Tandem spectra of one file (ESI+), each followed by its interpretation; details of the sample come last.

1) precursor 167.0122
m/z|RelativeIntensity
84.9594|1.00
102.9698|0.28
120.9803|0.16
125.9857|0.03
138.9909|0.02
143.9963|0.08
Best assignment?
Likely inorganic or metal-containing ion. Eluted at 2.7 min.

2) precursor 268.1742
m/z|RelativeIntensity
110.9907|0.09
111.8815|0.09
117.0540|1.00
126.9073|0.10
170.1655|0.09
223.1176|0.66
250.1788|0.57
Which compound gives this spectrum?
Ion C11H26NO6+, likely [M+NH4]+ of C11H22O6; structure open. This scan alone may not settle the call. Eluted at 2.8 min.
Fragment ions: 117.0540 C5H9O3+ (C6H17NO3 lost); 223.1176 C9H19O6+ (C2H7N lost)

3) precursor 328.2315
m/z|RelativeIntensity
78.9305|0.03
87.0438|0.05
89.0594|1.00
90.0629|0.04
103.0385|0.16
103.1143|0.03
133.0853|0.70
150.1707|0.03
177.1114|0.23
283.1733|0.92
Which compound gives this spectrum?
[M+NH4]+ of C14H30O7; best candidate, uncertain: CCOCCOCCOCCOCCOCCOCCO. Class: Organooxygen compounds. Eluted at 2.8 min.
Fragment ions: 87.0438 C4H7O2+; 89.0594 C4H9O2+; 103.0385 C4H7O3+; 133.0853 C6H13O3+ (C8H21NO4 lost); 177.1114 C8H17O4+ (C6H17NO3 lost); 283.1733 C12H27O7+ (C2H7N lost)
Possible structures for C14H30O7 [M+NH4]+ (probability): CCOCCOCCOCCOCCOCCOCCO: 0.62; something else: 0.38

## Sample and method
Source given for the study: environmental samples
Acquired on: Q Exactive
Study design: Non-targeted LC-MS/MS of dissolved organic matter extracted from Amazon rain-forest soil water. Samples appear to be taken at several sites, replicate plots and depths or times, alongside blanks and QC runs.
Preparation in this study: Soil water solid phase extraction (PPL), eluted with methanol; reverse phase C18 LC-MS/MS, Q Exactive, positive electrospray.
Material: soil dissolved organic matter
Method: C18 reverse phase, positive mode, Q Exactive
Setting: Amazon rain-forest soil
Extract: solid phase extraction (PPL), methanol
Data set: Soil DOM
